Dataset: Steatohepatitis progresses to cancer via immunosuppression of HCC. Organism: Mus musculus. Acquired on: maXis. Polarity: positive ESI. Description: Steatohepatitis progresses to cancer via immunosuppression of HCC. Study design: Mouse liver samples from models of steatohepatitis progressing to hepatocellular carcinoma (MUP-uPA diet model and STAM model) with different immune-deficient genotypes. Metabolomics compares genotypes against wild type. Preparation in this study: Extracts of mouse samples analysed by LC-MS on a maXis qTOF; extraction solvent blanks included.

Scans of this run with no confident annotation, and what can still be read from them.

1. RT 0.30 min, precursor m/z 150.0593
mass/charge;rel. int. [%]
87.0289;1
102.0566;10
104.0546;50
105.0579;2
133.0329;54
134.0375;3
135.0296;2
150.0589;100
Mass differences fit NH3 to 133.0329, CH2O2 to 104.0546, CH4S to 102.0566. No formula scored well. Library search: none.

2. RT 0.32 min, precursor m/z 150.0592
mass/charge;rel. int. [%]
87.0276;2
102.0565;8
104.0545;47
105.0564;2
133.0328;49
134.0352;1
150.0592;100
Ion formula probably C5H12NO2S+. This scan alone may not settle the call.

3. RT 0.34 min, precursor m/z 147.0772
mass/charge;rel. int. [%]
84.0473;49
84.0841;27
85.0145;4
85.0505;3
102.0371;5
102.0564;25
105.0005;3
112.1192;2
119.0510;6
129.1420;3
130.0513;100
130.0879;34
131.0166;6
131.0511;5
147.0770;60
Ion formula probably C5H11N2O3+. May be an in-source fragment.

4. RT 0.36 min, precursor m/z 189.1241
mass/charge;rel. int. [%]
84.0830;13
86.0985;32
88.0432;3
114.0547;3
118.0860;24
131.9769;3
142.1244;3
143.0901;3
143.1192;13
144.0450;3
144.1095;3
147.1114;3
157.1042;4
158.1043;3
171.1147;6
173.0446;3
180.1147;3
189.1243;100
The ion is C8H17N2O3+. This scan alone may not settle the call.

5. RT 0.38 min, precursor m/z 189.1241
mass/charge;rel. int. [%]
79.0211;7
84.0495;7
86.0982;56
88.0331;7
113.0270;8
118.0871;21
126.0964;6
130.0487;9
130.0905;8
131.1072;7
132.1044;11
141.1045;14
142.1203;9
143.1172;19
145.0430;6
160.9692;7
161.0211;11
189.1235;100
Ion formula probably C8H17N2O3+.

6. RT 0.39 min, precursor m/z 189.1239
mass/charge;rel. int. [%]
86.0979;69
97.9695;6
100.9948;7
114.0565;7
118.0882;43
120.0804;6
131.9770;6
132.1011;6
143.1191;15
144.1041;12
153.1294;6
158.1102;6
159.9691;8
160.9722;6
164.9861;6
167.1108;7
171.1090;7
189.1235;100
Ion C8H17N2O3+, likely [M+H]+ of C8H16N2O3; structure open.

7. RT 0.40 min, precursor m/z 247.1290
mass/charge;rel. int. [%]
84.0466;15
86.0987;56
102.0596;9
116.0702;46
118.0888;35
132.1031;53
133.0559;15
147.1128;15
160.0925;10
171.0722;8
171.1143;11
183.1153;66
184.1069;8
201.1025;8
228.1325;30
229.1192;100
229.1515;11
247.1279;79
Mass differences fit H2O to 229.1192. Fragments with one fitting formula: 147.1128 C6H15N2O2+, 116.0702 C5H10NO2+. No formula scored well. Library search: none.

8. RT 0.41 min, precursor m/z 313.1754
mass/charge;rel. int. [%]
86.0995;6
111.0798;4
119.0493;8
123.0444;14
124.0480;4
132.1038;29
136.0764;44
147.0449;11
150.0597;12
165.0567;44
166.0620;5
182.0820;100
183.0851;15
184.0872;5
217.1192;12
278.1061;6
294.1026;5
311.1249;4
Fragments with one fitting formula: 136.0764 C8H10NO+, 123.0444 C7H7O2+. No formula scored well. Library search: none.

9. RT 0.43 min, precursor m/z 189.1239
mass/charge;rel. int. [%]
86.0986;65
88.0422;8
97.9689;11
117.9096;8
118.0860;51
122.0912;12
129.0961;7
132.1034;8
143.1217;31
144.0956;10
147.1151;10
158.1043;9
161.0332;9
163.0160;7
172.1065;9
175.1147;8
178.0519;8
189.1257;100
Fragments with one fitting formula: 118.0860 C5H12NO2+. No formula scored well. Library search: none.

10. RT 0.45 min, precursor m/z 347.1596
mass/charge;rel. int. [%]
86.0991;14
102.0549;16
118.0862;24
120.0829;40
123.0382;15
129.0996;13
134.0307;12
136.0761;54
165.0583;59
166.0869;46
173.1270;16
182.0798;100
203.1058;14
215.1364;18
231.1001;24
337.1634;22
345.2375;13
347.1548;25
Ion formula probably C18H23N2O5+.

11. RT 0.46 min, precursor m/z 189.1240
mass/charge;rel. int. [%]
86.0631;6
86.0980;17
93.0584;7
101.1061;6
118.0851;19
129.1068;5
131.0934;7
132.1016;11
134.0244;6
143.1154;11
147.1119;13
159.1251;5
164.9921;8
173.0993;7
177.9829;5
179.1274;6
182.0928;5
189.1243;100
Ion C8H17N2O3+, likely [M+H]+ of C8H16N2O3; structure open.

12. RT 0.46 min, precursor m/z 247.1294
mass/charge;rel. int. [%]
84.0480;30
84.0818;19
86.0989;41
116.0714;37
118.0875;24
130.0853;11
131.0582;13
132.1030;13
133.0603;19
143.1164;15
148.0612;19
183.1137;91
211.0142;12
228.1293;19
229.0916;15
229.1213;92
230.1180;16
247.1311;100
Ion formula probably C10H19N2O5+.

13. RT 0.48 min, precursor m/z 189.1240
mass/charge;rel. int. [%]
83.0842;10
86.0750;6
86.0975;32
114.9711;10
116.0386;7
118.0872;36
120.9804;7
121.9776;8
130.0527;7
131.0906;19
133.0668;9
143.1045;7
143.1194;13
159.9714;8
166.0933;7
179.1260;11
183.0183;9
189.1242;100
Ion C8H17N2O3+, likely [M+H]+ of C8H16N2O3; structure open.

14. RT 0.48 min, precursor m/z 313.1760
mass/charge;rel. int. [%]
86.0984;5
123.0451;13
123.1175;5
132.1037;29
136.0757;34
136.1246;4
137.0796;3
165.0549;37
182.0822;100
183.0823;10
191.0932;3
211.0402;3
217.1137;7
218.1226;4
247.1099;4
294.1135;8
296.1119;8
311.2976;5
Fragments with one fitting formula: 123.0451 C7H7O2+. Tentative formulas, best first: C15H25N2O5+ (46% of fragment height). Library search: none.

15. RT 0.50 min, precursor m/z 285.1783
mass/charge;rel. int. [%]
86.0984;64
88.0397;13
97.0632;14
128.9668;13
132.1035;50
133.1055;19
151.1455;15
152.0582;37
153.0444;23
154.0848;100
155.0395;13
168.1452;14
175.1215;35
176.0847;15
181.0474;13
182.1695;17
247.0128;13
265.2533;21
Ion formula probably C12H26N2NaO4+. This ion alone may not settle the call. Some main peaks are unassigned, so the spectrum may be mixed.

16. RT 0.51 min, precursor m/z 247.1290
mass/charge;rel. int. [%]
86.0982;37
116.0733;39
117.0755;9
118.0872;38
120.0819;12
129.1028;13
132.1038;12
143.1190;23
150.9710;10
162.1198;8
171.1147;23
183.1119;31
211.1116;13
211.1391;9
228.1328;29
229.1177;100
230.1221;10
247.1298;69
Ion formula probably C10H19N2O5+.

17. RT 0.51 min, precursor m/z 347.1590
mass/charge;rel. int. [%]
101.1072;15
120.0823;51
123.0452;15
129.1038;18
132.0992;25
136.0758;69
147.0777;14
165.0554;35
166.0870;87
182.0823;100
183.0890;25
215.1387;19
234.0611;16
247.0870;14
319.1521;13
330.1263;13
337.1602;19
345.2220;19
Ion C18H23N2O5+, likely [M+H]+ of C18H22N2O5; structure open. This scan alone may not settle the call. Estimated probability 0.73.
Fragment ions: 101.1072 C5H13N2+; 123.0452 C7H7O2+; 136.0758 C8H10NO+; 147.0777 C5H11N2O3+; 165.0554 C9H9O3+; 166.0870 C9H12NO2+; 182.0823 C9H12NO3+; 183.0890 C9H13NO3+•; 215.1387 C10H19N2O3+; 247.0870 C16H11N2O+

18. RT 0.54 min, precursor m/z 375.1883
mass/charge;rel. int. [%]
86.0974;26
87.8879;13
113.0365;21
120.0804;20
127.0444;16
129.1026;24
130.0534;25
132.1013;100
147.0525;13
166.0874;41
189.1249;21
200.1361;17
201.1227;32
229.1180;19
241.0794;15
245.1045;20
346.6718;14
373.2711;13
Ion formula probably C15H27N4O7+. The call may need more than this one scan. Estimated probability 0.55.
Fragment ions: 86.0974 C5H12N+; 120.0804 C8H10N+; 129.1026 C6H13N2O+; 130.0534 C8H6N2+•; 166.0874 C9H12NO2+; 189.1249 C8H17N2O3+; 229.1180 C10H17N2O4+; 241.0794 C5H13N4O7+; 245.1045 C12H13N4O2+

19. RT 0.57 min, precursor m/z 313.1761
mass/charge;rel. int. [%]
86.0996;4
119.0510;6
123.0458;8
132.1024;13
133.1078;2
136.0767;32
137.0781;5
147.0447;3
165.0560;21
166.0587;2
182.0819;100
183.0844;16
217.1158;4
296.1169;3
Fragments with one fitting formula: 136.0767 C8H10NO+, 132.1024 C6H14NO2+. Tentative formulas, best first: C15H25N2O5+ (45% of fragment height). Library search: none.

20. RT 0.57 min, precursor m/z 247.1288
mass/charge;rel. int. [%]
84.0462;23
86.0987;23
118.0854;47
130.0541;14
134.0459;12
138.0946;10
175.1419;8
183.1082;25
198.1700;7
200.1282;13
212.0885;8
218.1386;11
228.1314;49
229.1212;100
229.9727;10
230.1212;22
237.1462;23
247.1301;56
Ion formula probably C10H19N2O5+. This scan alone may not settle the call.

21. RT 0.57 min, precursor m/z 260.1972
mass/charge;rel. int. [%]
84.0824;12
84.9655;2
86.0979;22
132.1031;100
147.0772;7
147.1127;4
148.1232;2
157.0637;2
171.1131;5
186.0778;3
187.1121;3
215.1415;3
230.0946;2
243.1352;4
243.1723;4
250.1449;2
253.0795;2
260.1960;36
[M+H]+ of C12H25N3O3; a weak lead is H-Lys-Leu-OH, CC(C)CC(NC(=O)C(N)CCCCN)C(=O)O or something close to it. Likely class: Carboxylic acids and derivatives. This scan alone may not settle the call. Estimated probability 0.54.
Fragment ions: 132.1031 C6H14NO2+; 147.0772 C5H11N2O3+; 147.1127 C6H15N2O2+; 171.1131 C8H15N2O2+ (C4H11NO lost); 260.1960 precursor
Structure candidates for C12H25N3O3 [M+H]+, most likely first: H-Lys-Leu-OH, CC(C)CC(NC(=O)C(N)CCCCN)C(=O)O 0.54; Lysyl-Isoleucine, CCC(C)C(NC(=O)C(N)CCCCN)C(=O)O 0.04; something else 0.42

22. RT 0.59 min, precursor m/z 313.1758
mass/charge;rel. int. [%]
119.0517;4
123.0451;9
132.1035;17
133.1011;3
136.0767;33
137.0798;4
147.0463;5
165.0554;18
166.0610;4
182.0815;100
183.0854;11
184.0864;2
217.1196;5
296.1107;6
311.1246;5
Fragments with one fitting formula: 136.0767 C8H10NO+, 123.0451 C7H7O2+. Tentative formulas, best first: C15H25N2O5+ (51% of fragment height). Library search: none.

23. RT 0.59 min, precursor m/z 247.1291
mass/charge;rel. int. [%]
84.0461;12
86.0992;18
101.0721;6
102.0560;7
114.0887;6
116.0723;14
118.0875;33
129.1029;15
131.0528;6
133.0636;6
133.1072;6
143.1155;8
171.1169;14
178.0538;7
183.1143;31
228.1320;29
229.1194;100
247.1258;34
Ion C10H19N2O5+, likely [M+H]+ of C10H18N2O5; structure open. This scan alone may not settle the call. Estimated probability 0.77.
Fragment ions: 101.0721 C4H9N2O+; 102.0560 C4H8NO2+; 118.0875 C5H12NO2+; 129.1029 C6H13N2O+; 183.1143 C9H15N2O2+ (CH2O2 + H2O lost); 229.1194 C10H17N2O4+ (H2O lost)
Structure candidates for C10H18N2O5 [M+H]+, most likely first: Leu-Asp, CC(C)CC(N)C(=O)NC(CC(=O)O)C(=O)O 0.24; Ile-Asp, CCC(C)C(N)C(=O)NC(CC(=O)O)C(=O)O 0.09; aspartylleucine, CC(C)CC(NC(=O)C(N)CC(=O)O)C(=O)O 0.03; something else 0.64

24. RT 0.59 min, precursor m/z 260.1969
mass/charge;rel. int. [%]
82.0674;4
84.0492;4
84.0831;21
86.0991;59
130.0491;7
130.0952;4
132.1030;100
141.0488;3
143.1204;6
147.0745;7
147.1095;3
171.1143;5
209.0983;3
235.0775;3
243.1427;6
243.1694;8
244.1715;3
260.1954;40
[M+H]+ of C12H25N3O3; a weak lead is H-Lys-Leu-OH, CC(C)CC(NC(=O)C(N)CCCCN)C(=O)O or something close to it. This scan alone may not settle the call. Estimated probability 0.54.
Fragment ions: 132.1030 C6H14NO2+; 171.1143 C8H15N2O2+ (C4H11NO lost); 260.1954 precursor
Structure candidates for C12H25N3O3 [M+H]+, most likely first: H-Lys-Leu-OH, CC(C)CC(NC(=O)C(N)CCCCN)C(=O)O 0.54; Lysyl-Isoleucine, CCC(C)C(NC(=O)C(N)CCCCN)C(=O)O 0.04; something else 0.42

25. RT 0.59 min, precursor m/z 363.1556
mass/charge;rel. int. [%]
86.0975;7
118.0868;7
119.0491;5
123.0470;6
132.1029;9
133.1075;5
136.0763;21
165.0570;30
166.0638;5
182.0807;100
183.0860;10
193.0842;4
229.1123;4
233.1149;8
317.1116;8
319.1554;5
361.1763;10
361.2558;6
The ion is C18H23N2O6+.
